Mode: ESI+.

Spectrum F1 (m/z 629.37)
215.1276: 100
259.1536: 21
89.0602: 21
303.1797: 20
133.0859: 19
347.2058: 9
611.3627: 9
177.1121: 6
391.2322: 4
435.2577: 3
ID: Fragments with one fitting formula: 89.0602 C4H9O2+. Possible markers: 89.0602 (polyethylene glycol unit). No confident formula. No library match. RT = 266 s

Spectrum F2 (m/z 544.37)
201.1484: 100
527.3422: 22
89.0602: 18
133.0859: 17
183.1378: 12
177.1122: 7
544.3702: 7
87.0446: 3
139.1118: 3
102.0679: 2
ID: Fragments with one fitting formula: 89.0602 C4H9O2+. Possible markers: 89.0602 (polyethylene glycol unit). No confident formula. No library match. RT = 266 s

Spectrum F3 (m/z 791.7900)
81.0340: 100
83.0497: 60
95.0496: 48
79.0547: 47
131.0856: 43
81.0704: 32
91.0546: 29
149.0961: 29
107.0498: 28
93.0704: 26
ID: Fragments with one fitting formula: 131.0856 C10H11+, 107.0498 C7H7O+, 95.0496 C6H7O+, 93.0704 C7H9+, 91.0546 C7H7+, 83.0497 C5H7O+, 81.0704 C6H9+, 81.0340 C5H5O+, 79.0547 C6H7+. Possible markers: 91.0546 (benzyl or tropylium). No confident formula. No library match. RT = 266 s

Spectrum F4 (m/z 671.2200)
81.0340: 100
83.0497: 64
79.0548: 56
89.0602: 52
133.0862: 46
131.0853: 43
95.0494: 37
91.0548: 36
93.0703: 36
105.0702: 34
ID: Fragments with one fitting formula: 131.0853 C10H11+, 105.0702 C8H9+, 95.0494 C6H7O+, 93.0703 C7H9+, 91.0548 C7H7+, 89.0602 C4H9O2+, 83.0497 C5H7O+, 81.0340 C5H5O+, 79.0548 C6H7+. Possible markers: 91.0548 (benzyl or tropylium), 89.0602 (polyethylene glycol unit). No confident formula. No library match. RT = 267 s

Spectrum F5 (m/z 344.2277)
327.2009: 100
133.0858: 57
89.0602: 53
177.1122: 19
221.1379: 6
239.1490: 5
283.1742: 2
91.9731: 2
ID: Fragments with one fitting formula: 89.0602 C4H9O2+. Possible markers: 89.0602 (polyethylene glycol unit). No confident formula. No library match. RT = 267 s

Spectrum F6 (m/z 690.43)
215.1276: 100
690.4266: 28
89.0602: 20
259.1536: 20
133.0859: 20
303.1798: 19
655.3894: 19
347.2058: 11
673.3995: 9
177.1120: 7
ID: Fragments with one fitting formula: 89.0602 C4H9O2+. Possible markers: 89.0602 (polyethylene glycol unit). No confident formula. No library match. RT = 268 s

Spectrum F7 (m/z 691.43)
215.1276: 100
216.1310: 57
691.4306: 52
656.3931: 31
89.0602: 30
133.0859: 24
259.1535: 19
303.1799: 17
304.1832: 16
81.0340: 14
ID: C31H64NO15+; most likely C31H60O15 as [M+NH4]+. No structure assigned. What was isolated is the M+1 isotope of that ion. Estimated probability 0.88. RT = 268 s

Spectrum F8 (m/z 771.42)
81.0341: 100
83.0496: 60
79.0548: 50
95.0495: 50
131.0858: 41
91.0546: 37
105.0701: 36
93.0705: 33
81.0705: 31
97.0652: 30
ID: Fragments with one fitting formula: 131.0858 C10H11+, 105.0701 C8H9+, 97.0652 C6H9O+, 95.0495 C6H7O+, 93.0705 C7H9+, 91.0546 C7H7+, 83.0496 C5H7O+, 81.0705 C6H9+, 81.0341 C5H5O+, 79.0548 C6H7+. Possible markers: 91.0546 (benzyl or tropylium). No confident formula. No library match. RT = 268 s

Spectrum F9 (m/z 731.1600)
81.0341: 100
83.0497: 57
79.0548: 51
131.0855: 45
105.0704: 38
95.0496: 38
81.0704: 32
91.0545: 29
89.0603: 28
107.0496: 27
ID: Fragments with one fitting formula: 131.0855 C10H11+, 107.0496 C7H7O+, 105.0704 C8H9+, 95.0496 C6H7O+, 91.0545 C7H7+, 89.0603 C4H9O2+, 83.0497 C5H7O+, 81.0704 C6H9+, 81.0341 C5H5O+, 79.0548 C6H7+. Possible markers: 91.0545 (benzyl or tropylium), 89.0603 (polyethylene glycol unit). No confident formula. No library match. RT = 268 s

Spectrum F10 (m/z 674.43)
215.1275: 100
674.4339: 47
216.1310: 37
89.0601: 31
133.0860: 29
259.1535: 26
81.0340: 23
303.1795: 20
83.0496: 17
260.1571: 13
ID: Fragments with one fitting formula: 89.0601 C4H9O2+, 83.0496 C5H7O+, 81.0340 C5H5O+. Possible markers: 89.0601 (polyethylene glycol unit). No confident formula. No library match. RT = 268 s

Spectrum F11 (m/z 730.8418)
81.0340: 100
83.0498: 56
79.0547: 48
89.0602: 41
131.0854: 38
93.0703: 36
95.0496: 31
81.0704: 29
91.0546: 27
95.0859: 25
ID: Fragments with one fitting formula: 131.0854 C10H11+, 95.0859 C7H11+, 95.0496 C6H7O+, 93.0703 C7H9+, 91.0546 C7H7+, 89.0602 C4H9O2+, 83.0498 C5H7O+, 81.0704 C6H9+, 81.0340 C5H5O+, 79.0547 C6H7+. Possible markers: 91.0546 (benzyl or tropylium), 89.0602 (polyethylene glycol unit). No confident formula. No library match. RT = 269 s

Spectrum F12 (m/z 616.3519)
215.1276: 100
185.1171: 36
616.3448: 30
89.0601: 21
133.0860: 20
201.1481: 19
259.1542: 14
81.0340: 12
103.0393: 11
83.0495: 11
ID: Fragments with one fitting formula: 103.0393 C4H7O3+, 89.0601 C4H9O2+, 83.0495 C5H7O+, 81.0340 C5H5O+. Possible markers: 89.0601 (polyethylene glycol unit). No confident formula. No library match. RT = 269 s

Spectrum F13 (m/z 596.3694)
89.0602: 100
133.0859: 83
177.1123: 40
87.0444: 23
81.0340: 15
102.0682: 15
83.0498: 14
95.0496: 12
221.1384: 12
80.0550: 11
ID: Fragments with one fitting formula: 95.0496 C6H7O+, 89.0602 C4H9O2+, 87.0444 C4H7O2+, 83.0498 C5H7O+, 81.0340 C5H5O+. Possible markers: 89.0602 (polyethylene glycol unit). No confident formula. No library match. RT = 269 s

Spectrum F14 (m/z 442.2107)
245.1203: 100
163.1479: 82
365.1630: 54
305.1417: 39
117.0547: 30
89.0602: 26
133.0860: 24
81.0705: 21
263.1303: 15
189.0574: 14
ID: Fragments with one fitting formula: 163.1479 C12H19+, 117.0547 C5H9O3+, 89.0602 C4H9O2+, 81.0705 C6H9+. Possible markers: 89.0602 (polyethylene glycol unit). No confident formula. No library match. RT = 269 s

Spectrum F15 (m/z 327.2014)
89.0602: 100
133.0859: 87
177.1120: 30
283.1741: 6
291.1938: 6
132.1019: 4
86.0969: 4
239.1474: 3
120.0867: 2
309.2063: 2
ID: Fragments with one fitting formula: 89.0602 C4H9O2+. Possible markers: 89.0602 (polyethylene glycol unit). No confident formula. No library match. RT = 269 s

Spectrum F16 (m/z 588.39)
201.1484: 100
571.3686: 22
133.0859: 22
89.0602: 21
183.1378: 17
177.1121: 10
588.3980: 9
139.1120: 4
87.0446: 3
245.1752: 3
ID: Fragments with one fitting formula: 89.0602 C4H9O2+. Possible markers: 89.0602 (polyethylene glycol unit). No confident formula. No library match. RT = 269 s

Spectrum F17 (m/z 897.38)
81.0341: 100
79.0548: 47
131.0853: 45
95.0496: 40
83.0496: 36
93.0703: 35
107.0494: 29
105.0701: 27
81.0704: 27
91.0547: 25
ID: Fragments with one fitting formula: 131.0853 C10H11+, 107.0494 C7H7O+, 105.0701 C8H9+, 95.0496 C6H7O+, 93.0703 C7H9+, 91.0547 C7H7+, 83.0496 C5H7O+, 81.0704 C6H9+, 81.0341 C5H5O+, 79.0548 C6H7+. Possible markers: 91.0547 (benzyl or tropylium). No confident formula. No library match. RT = 269 s

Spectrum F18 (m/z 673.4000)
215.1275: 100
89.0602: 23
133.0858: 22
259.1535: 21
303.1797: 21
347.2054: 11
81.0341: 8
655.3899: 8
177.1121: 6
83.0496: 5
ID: Fragments with one fitting formula: 89.0602 C4H9O2+, 83.0496 C5H7O+, 81.0341 C5H5O+. Possible markers: 89.0602 (polyethylene glycol unit). No confident formula. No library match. RT = 270 s

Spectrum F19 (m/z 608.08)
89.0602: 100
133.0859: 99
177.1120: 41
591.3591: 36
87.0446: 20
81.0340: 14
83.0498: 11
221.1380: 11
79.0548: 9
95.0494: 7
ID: Fragments with one fitting formula: 95.0494 C6H7O+, 89.0602 C4H9O2+, 87.0446 C4H7O2+, 83.0498 C5H7O+, 81.0340 C5H5O+, 79.0548 C6H7+. Possible markers: 89.0602 (polyethylene glycol unit). No confident formula. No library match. RT = 270 s

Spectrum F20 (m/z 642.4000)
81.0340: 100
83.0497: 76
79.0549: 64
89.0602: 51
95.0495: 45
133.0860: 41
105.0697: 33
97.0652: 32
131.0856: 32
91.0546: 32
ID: Fragments with one fitting formula: 131.0856 C10H11+, 105.0697 C8H9+, 97.0652 C6H9O+, 95.0495 C6H7O+, 91.0546 C7H7+, 89.0602 C4H9O2+, 83.0497 C5H7O+, 81.0340 C5H5O+, 79.0549 C6H7+. Possible markers: 91.0546 (benzyl or tropylium), 89.0602 (polyethylene glycol unit). No confident formula. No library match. RT = 270 s

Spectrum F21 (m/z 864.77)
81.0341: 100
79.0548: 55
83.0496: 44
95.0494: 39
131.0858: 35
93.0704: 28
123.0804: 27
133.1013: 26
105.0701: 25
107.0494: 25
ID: Fragments with one fitting formula: 131.0858 C10H11+, 107.0494 C7H7O+, 105.0701 C8H9+, 95.0494 C6H7O+, 93.0704 C7H9+, 83.0496 C5H7O+, 81.0341 C5H5O+, 79.0548 C6H7+. No confident formula. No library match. RT = 270 s

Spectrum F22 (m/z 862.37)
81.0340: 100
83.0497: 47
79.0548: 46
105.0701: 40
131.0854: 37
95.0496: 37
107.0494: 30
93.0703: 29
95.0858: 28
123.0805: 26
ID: Fragments with one fitting formula: 131.0854 C10H11+, 107.0494 C7H7O+, 105.0701 C8H9+, 95.0858 C7H11+, 95.0496 C6H7O+, 93.0703 C7H9+, 83.0497 C5H7O+, 81.0340 C5H5O+, 79.0548 C6H7+. No confident formula. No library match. RT = 270 s

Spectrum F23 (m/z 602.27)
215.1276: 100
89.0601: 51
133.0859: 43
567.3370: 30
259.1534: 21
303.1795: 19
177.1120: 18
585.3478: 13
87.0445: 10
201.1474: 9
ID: Fragments with one fitting formula: 89.0601 C4H9O2+, 87.0445 C4H7O2+. Possible markers: 89.0601 (polyethylene glycol unit). No confident formula. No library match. RT = 271 s

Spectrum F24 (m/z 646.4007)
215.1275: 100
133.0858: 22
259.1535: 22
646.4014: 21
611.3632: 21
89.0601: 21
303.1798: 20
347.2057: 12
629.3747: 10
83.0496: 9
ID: Fragments with one fitting formula: 89.0601 C4H9O2+, 83.0496 C5H7O+. Possible markers: 89.0601 (polyethylene glycol unit). No confident formula. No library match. RT = 271 s

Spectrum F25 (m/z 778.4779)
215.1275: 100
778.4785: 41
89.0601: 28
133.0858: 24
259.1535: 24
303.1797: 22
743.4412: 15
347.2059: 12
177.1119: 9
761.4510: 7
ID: Fragments with one fitting formula: 89.0601 C4H9O2+. Possible markers: 89.0601 (polyethylene glycol unit). No confident formula. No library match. RT = 271 s

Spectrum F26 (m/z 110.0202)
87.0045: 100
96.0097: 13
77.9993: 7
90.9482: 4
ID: Probably not a sample metabolite as such: magnesium adduct ion, MgC2H4N3O+. Estimated probability 0.92. RT = 271 s

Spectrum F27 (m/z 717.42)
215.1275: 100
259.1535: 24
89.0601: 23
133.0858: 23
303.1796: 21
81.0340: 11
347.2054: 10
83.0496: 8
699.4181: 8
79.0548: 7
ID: Fragments with one fitting formula: 89.0601 C4H9O2+, 83.0496 C5H7O+, 81.0340 C5H5O+, 79.0548 C6H7+. Possible markers: 89.0601 (polyethylene glycol unit). No confident formula. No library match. RT = 271 s

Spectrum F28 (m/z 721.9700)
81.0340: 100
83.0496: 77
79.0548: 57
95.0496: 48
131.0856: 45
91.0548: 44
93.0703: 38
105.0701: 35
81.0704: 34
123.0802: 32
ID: Fragments with one fitting formula: 131.0856 C10H11+, 105.0701 C8H9+, 95.0496 C6H7O+, 93.0703 C7H9+, 91.0548 C7H7+, 83.0496 C5H7O+, 81.0704 C6H9+, 81.0340 C5H5O+, 79.0548 C6H7+. Possible markers: 91.0548 (benzyl or tropylium). No confident formula. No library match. RT = 271 s

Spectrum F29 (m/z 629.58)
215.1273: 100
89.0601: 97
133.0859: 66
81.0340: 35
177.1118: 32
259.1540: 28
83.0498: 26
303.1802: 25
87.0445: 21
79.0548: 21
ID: Fragments with one fitting formula: 89.0601 C4H9O2+, 87.0445 C4H7O2+, 83.0498 C5H7O+, 81.0340 C5H5O+, 79.0548 C6H7+. Possible markers: 89.0601 (polyethylene glycol unit). No confident formula. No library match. RT = 271 s

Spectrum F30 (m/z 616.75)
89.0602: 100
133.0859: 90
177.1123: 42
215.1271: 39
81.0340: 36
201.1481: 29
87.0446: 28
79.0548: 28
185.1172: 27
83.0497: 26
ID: Fragments with one fitting formula: 89.0602 C4H9O2+, 87.0446 C4H7O2+, 83.0497 C5H7O+, 81.0340 C5H5O+, 79.0548 C6H7+. Possible markers: 89.0602 (polyethylene glycol unit). No confident formula. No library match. RT = 272 s

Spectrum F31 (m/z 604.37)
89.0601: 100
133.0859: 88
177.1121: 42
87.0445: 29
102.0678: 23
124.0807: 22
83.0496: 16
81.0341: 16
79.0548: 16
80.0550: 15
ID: Fragments with one fitting formula: 89.0601 C4H9O2+, 87.0445 C4H7O2+, 83.0496 C5H7O+, 81.0341 C5H5O+, 79.0548 C6H7+. Possible markers: 89.0601 (polyethylene glycol unit). No confident formula. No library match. RT = 272 s

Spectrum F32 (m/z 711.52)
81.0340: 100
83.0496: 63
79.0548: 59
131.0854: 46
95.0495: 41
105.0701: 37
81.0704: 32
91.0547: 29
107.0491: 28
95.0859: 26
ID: Fragments with one fitting formula: 131.0854 C10H11+, 105.0701 C8H9+, 95.0859 C7H11+, 95.0495 C6H7O+, 91.0547 C7H7+, 83.0496 C5H7O+, 81.0704 C6H9+, 81.0340 C5H5O+, 79.0548 C6H7+. Possible markers: 91.0547 (benzyl or tropylium). No confident formula. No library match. RT = 272 s

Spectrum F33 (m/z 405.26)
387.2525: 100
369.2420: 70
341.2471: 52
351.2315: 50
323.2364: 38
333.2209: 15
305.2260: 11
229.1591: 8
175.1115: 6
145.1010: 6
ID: Fragments with one fitting formula: 145.1010 C11H13+. No confident formula. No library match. RT = 273 s

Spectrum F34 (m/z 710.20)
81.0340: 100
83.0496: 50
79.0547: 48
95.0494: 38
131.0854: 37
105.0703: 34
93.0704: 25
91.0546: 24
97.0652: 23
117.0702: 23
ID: Fragments with one fitting formula: 131.0854 C10H11+, 117.0702 C9H9+, 105.0703 C8H9+, 97.0652 C6H9O+, 95.0494 C6H7O+, 93.0704 C7H9+, 91.0546 C7H7+, 83.0496 C5H7O+, 81.0340 C5H5O+, 79.0547 C6H7+. Possible markers: 91.0546 (benzyl or tropylium). No confident formula. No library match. RT = 273 s

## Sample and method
Species: Homo sapiens
Instrument: Q Exactive
Method: Q Exactive
Material: feces
Dataset: AMG SeedGrant
